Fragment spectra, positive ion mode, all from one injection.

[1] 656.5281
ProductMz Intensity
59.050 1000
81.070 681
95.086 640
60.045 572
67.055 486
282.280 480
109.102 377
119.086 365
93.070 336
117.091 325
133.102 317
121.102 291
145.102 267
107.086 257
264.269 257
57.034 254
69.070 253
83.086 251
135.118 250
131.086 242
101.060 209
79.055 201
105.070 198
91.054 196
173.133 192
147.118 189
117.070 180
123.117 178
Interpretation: Tentative formulas, best first: C41H70NO5+ (100% of fragment height). By mass alone: 173.133 C13H17+, 147.118 C11H15+, 145.102 C11H13+, 135.118 C10H15+, 131.086 C10H11+, 123.117 C9H15+, 119.086 C9H11+, 117.091 C6H13O2+, 117.070 C9H9+, 109.102 C8H13+, 107.086 C8H11+, 105.070 C8H9+, 101.060 C5H9O2+, 95.086 C7H11+, 93.070 C7H9+, 91.054 C7H7+, 83.086 C6H11+, 81.070 C6H9+, 79.055 C6H7+, 69.070 C5H9+, 67.055 C5H7+, 60.045 C2H6NO+, 59.050 C3H7O+, 57.034 C3H5O+. Commonly read as 91.054 (benzyl or tropylium), though other structures fit. Retention 391 s.

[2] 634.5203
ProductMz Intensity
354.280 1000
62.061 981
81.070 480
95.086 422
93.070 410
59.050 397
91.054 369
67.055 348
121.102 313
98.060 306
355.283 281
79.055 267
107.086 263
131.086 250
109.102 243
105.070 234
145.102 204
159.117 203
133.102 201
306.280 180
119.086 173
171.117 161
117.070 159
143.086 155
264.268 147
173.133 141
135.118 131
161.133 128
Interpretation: Tentative formulas, best first: C42H68NO3+ (95% of fragment height). If C42H68NO3+: fragment formulas: 354.280 C24H36NO+, 306.280 C20H36NO+, 264.268 C18H34N+, 173.133 C13H17+, 171.117 C13H15+, 161.133 C12H17+, 159.117 C12H15+, 145.102 C11H13+, 143.086 C11H11+, 135.118 C10H15+, 131.086 C10H11+, 119.086 C9H11+, 117.070 C9H9+, 109.102 C8H13+, 107.086 C8H11+, 105.070 C8H9+, 98.060 C5H8NO+, 95.086 C7H11+, 93.070 C7H9+, 91.054 C7H7+, 81.070 C6H9+, 79.055 C6H7+, 67.055 C5H7+, 62.061 C2H8NO+, 59.050 C3H7O+. Retention 409 s.

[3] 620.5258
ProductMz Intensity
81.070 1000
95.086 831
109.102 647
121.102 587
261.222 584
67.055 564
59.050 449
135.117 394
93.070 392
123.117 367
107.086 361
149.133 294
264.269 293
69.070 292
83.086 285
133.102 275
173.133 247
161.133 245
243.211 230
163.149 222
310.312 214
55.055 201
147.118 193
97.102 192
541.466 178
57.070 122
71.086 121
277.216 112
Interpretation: Ion formula probably C38H70NO5+. Retention 395 s.
Annotated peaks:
- m/z 55.055 C4H7+
- m/z 57.070 C4H9+
- m/z 59.050 C3H7O+
- m/z 67.055 C5H7+
- m/z 69.070 C5H9+
- m/z 71.086 C5H11+
- m/z 81.070 C6H9+
- m/z 83.086 C6H11+
- m/z 93.070 C7H9+
- m/z 95.086 C7H11+
- m/z 97.102 C7H13+
- m/z 107.086 C8H11+
- m/z 109.102 C8H13+
- m/z 123.117 C9H15+
- m/z 135.117 C10H15+
- m/z 147.118 C11H15+
- m/z 149.133 C11H17+
- m/z 161.133 C12H17+
- m/z 163.149 C12H19+
- m/z 173.133 C13H17+
- m/z 243.211 C18H27+
- m/z 261.222 C18H29O+
- m/z 264.269 C18H34N+
- m/z 277.216 C18H29O2+
- m/z 310.312 C20H40NO+

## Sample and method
Sample origin: Mus musculus
MS platform: Q-Exactive
Material: feces
Title: assorted dataset
